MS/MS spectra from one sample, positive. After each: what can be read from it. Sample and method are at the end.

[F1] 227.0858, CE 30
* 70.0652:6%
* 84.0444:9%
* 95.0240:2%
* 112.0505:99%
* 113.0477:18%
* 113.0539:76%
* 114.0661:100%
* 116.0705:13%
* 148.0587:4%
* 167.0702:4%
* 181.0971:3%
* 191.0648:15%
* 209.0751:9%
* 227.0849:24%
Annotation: [M+H]+ of C9H11N3O4; best candidate, uncertain: Ancitabine, N=c1ccn2c(n1)OC1C(O)C(CO)OC12. The selected precursor is its M+1 isotope peak. (p = 0.56).

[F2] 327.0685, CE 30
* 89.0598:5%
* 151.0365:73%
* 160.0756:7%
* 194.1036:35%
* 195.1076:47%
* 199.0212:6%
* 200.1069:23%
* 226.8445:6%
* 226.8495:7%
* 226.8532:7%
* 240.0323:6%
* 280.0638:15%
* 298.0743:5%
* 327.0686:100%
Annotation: Likely formula C12H16O9 ([M+Na]+, ion C12H16NaO9+).

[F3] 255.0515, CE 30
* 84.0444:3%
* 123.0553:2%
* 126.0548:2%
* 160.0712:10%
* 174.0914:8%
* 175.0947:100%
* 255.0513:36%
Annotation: Ion formula probably C11H12NO4S+. The selected precursor is its M+1 isotope peak.

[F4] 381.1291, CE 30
* 56.0495:27% C3H6N+
* 146.0599:3%
* 205.0969:100% C11H13N2O2+ (loss of C6H8O6)
* 226.8494:2%
* 381.1294:75% C17H21N2O8+ (precursor)
Annotation: Likely formula C17H20N2O8 ([M+H]+, ion C17H21N2O8+). (p = 0.72).
Chance of each structure for C17H20N2O8 [M+H]+: 0.28 Cc1c(OC2OC(C(=O)O)C(O)C(O)C2O)c(=O)n(-c2ccccc2)n1C; 0.03 CCC1(c2ccccc2)NC(=O)N(C2OC(C(=O)O)C(O)C(O)C2O)C1=O; 0.69 not listed

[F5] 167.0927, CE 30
* 81.0448:29% C4H5N2+ (loss of C3H6N2O)
* 95.0604:2% C5H7N2+ (loss of C2H4N2O)
* 107.0855:2%
* 109.0760:4% C6H9N2+ (loss of CH2N2O)
* 121.0760:12%
* 122.0712:28% C6H8N3+ (loss of CH3NO)
* 124.0505:4% C5H6N3O+ (loss of C2H5N)
* 125.0476:2%
* 125.0538:8%
* 139.0978:32% C6H11N4+ (loss of CO)
* 143.0645:4%
* 150.0426:2%
* 150.0492:12%
* 167.0921:100% C7H11N4O+ (precursor)
Annotation: [M+H]+ of C7H10N4O; best candidate, uncertain: 4-amino-5-formamidomethyl-2-methylpyrimidine, Cc1ncc(CNC=O)c(N)n1. (p = 0.60).
Chance of each structure for C7H10N4O [M+H]+: 0.60 4-amino-5-formamidomethyl-2-methylpyrimidine, Cc1ncc(CNC=O)c(N)n1; 0.03 N-[(Z)-3-(2-amino-1H-imidazol-5-yl)prop-2-enyl]formamide, Nc1ncc(C=CCNC=O)[nH]1; 0.37 not listed

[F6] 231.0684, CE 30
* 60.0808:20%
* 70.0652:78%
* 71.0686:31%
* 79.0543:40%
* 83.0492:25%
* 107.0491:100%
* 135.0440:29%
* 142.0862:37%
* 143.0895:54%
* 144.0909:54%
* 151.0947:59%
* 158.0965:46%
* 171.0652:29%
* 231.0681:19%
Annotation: By mass alone: 171.0652 C8H11O4+, 107.0491 C7H7O+, 83.0492 C5H7O+, 79.0543 C6H7+.

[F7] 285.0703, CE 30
* 58.0652:6%
* 60.0809:5%
* 160.0757:11% C10H10NO+ (loss of C5H3NOS)
* 174.0913:100%
* 175.0947:5%
* 176.0979:15%
* 186.0913:70% C12H12NO+ (loss of C3HNOS)
* 188.0978:11%
* 203.1178:3%
* 240.2321:26%
* 242.0268:5% C13H8NO2S+ (loss of C2H5N)
* 256.0422:48% C14H10NO2S+ (loss of CH3N)
* 268.0421:54% C15H10NO2S+ (loss of NH3)
* 285.0689:52% C15H13N2O2S+ (precursor)
Annotation: Ion formula probably C15H13N2O2S+. (p = 0.72).

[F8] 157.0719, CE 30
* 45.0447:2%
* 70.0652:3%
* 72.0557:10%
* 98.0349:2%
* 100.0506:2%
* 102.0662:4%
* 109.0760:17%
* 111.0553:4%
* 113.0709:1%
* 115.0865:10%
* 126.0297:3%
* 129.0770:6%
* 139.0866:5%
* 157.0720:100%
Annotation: Ion formula probably C5H9N4O2+. Possibly formed in the source.

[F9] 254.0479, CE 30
* 83.0605:6%
* 84.0808:6%
* 110.0712:4%
* 132.0807:3%
* 149.0596:2%
* 153.0546:3%
* 156.0766:3%
* 159.0678:10%
* 174.0913:100% C11H12NO+ (loss of SO3)
* 179.1177:11%
* 195.0652:3%
* 212.1394:2%
* 226.8559:3%
* 254.0480:35% C11H12NO4S+ (precursor)
Annotation: Likely formula C11H11NO4S ([M+H]+, ion C11H12NO4S+). (p = 0.80).

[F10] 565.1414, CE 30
* 160.0756:27% C10H10NO+
* 174.0912:48% C11H12NO+
* 186.0913:45% C12H12NO+
* 203.1178:100% C12H15N2O+
* 226.8448:28%
* 226.8516:36%
* 240.0328:8% C10H10NO4S+
* 254.0479:11% C11H12NO4S+
* 266.0482:12% C12H12NO4S+
* 283.0748:28%
* 485.1847:7% C24H29N4O5S+ (loss of SO3)
Annotation: Likely formula C12H14N2O4S ([2M+H]+, ion C24H29N4O8S2+). Another ion of the same compound would help confirm this. (p = 0.81).

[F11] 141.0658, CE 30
* 81.0448:28% C4H5N2+ (loss of C2H4O2)
* 95.0604:15% C5H7N2+ (loss of CH2O2)
* 123.0552:100% C6H7N2O+ (loss of H2O)
* 141.0658:63% C6H9N2O2+ (precursor)
Annotation: [M+H]+ of C6H8N2O2; best candidate, uncertain: imidazole propionate, O=C(O)CCc1c[nH]cn1. (p = 0.53).
Chance of each structure for C6H8N2O2 [M+H]+: 0.53 imidazole propionate, O=C(O)CCc1c[nH]cn1; 0.05 2-(1,2-dihydropyrazin-2-yl)acetic acid, O=C(O)CC1C=NC=CN1; 0.42 not listed

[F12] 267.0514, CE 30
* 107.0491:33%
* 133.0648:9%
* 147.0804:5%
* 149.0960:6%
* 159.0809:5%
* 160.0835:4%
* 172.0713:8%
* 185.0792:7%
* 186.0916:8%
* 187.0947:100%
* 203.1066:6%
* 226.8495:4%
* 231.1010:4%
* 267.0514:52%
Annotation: Precursor loses SO3 to 187.0947. By mass alone: 107.0491 C7H7O+.

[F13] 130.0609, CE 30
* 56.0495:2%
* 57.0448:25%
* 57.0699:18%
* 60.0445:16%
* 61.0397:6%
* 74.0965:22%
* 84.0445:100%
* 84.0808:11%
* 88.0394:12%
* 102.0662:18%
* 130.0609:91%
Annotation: Likely formula C4H7N3O2 ([M+H]+, ion C4H8N3O2+).

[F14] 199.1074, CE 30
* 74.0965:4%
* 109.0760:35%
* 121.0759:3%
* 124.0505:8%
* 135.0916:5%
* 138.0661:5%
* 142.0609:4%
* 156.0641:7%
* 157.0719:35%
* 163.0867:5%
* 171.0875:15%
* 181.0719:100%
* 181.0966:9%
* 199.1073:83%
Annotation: Ion formula probably C9H15N2O3+.

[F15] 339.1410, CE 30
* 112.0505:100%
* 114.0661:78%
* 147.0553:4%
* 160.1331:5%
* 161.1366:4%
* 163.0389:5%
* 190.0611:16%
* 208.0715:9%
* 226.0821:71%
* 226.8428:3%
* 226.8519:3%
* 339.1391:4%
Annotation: Tentative formulas, best first: C13H19N6O5+ (83% of fragment height). The first would be C13H18N6O5 as [M+H]+. Assuming C13H19N6O5+: fragment formulas: 226.0821 C9H12N3O4+, 208.0715 C9H10N3O3+, 190.0611 C9H8N3O2+, 163.0389 C9H7O3+, 147.0553 C8H7N2O+, 114.0661 C4H8N3O+, 112.0505 C4H6N3O+.

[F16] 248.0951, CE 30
* 79.0543:7% C6H7+ (loss of C4H11NO4S)
* 83.0492:6% C5H7O+ (loss of C5H11NO3S)
* 85.0285:15% C4H5O2+ (loss of C6H13NO2S)
* 91.0543:5% C7H7+ (loss of C3H11NO4S)
* 107.0491:24% C7H7O+ (loss of C3H11NO3S)
* 119.0491:5% C8H7O+ (loss of C2H11NO3S)
* 135.0440:10% C8H7O2+ (loss of C2H11NO2S)
* 135.0678:5%
* 150.0913:100% C9H12NO+ (loss of CH6O3S)
* 153.0546:7% C8H9O3+ (loss of C2H9NOS)
* 171.0651:11% C8H11O4+ (loss of C2H7NS)
* 230.0480:34%
* 231.0684:30% C10H15O4S+ (loss of NH3)
* 248.0947:15% C10H18NO4S+ (precursor)
Annotation: Ion formula probably C10H18NO4S+. This spectrum alone may not be enough to confirm it. (p = 0.61).

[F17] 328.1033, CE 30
* 73.0285:2%
* 85.0284:7% C4H5O2+
* 109.0760:3%
* 110.0600:81% C6H8NO+
* 113.0234:3%
* 131.0339:2%
* 151.0365:6%
* 152.0398:6%
* 152.0705:100% C8H10NO2+ (loss of C6H8O6)
* 196.1443:16%
* 226.8431:4%
* 282.1706:2%
* 310.1649:2%
* 328.1027:13% C14H18NO8+ (precursor)
Annotation: [M+H]+ of C14H17NO8; probably Acetaminophen glucuronide, CC(=O)Nc1ccc(OC2OC(C(=O)O)C(O)C(O)C2O)cc1 or a near isomer. Likely class: Organooxygen compounds. (p = 0.71).
Chance of each structure for C14H17NO8 [M+H]+: 0.71 Acetaminophen glucuronide, CC(=O)Nc1ccc(OC2OC(C(=O)O)C(O)C(O)C2O)cc1; 0.29 not listed

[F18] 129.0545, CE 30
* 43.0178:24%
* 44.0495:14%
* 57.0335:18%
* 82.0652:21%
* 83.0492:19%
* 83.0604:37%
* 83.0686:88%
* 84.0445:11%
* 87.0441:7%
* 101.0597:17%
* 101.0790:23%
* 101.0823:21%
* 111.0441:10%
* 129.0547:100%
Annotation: Likely formula C6H8O3 ([M+H]+, ion C6H9O3+).

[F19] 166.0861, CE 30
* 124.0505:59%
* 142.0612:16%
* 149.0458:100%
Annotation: The ion is C9H12NO2+.

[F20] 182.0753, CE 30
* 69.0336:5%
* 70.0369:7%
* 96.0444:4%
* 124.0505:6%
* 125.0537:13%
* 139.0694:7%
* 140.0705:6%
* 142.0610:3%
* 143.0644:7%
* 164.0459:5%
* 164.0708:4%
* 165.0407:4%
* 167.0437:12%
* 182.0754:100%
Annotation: The ion is C7H9N4O2+. The selected precursor is its M+1 isotope peak.

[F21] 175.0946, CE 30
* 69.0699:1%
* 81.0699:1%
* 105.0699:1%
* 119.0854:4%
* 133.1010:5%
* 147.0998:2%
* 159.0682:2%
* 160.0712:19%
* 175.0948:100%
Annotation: The ion is C11H12NO+. The selected precursor is its M+1 isotope peak.

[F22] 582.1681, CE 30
* 174.0912:45% C11H12NO+
* 186.0913:26% C12H12NO+
* 203.1178:75% C12H15N2O+
* 226.8489:100%
* 283.0746:18%
* 485.1848:22% C24H29N4O5S+ (loss of H3NO3S)
Annotation: Likely formula C12H14N2O4S ([2M+NH4]+, ion C24H32N5O8S2+). Another ion of the same compound would help confirm this. (p = 0.88).

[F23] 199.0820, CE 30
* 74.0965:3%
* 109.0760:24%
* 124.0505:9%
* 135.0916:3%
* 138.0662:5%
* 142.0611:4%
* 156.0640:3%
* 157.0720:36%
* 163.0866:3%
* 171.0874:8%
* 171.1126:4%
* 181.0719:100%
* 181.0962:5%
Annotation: Precursor loses H2O to 181.0719, C2H2O to 157.0720. Tentative formulas, best first: C7H11N4O3+ (77% of fragment height). The first would be C7H10N4O3 as [M+H]+. Assuming C7H11N4O3+: fragment formulas: 181.0719 C7H9N4O2+, 171.0874 C6H11N4O2+, 157.0720 C5H9N4O2+, 142.0611 C5H8N3O2+, 138.0662 C6H8N3O+, 124.0505 C5H6N3O+, 109.0760 C6H9N2+.

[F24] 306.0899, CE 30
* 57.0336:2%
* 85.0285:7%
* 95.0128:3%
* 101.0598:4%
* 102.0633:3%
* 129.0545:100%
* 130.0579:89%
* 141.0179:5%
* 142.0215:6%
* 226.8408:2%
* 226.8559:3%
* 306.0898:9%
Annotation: Likely formula C12H16O9 ([M+H]+, ion C12H17O9+). The selected precursor is its M+1 isotope peak. (p = 0.86).

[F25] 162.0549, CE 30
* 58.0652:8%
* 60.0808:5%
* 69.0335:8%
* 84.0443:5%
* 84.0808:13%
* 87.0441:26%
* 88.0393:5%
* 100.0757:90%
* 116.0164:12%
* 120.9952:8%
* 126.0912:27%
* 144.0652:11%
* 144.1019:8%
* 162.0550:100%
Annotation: The ion is C9H8NO2+. Possibly formed in the source.

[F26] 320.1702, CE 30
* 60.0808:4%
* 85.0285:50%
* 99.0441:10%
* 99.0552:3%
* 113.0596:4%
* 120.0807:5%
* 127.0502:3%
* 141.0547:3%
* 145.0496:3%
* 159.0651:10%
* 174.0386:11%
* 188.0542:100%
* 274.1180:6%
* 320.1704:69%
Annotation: By mass alone: 159.0651 C7H11O4+, 99.0441 C5H7O2+, 85.0285 C4H5O2+.

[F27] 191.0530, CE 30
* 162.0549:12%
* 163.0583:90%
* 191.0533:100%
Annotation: The ion is C10H8NO3+. The selected precursor is its M+1 isotope peak.

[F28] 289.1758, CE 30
* 60.0809:5% C3H10N+
* 85.0285:13% C4H5O2+
* 86.0601:87% C4H8NO+
* 87.0441:3%
* 104.0706:3%
* 128.0706:16% C6H10NO2+ (loss of C7H15NO3)
* 130.0863:3%
* 144.1023:4% C7H14NO2+ (loss of C6H11NO3)
* 146.0811:8% C6H12NO3+ (loss of C7H13NO2)
* 188.0918:4% C8H14NO4+ (loss of C5H11NO)
* 193.9985:4%
* 226.8552:4%
* 230.1025:5% C10H16NO5+ (loss of C3H9N)
* 289.1758:100% C13H25N2O5+ (precursor)
Annotation: Likely formula C13H24N2O5 ([M+H]+, ion C13H25N2O5+). (p = 0.87).

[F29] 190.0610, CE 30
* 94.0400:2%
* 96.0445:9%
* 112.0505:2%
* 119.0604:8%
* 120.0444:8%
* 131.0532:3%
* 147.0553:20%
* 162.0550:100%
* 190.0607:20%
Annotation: The ion is C9H8N3O2+.
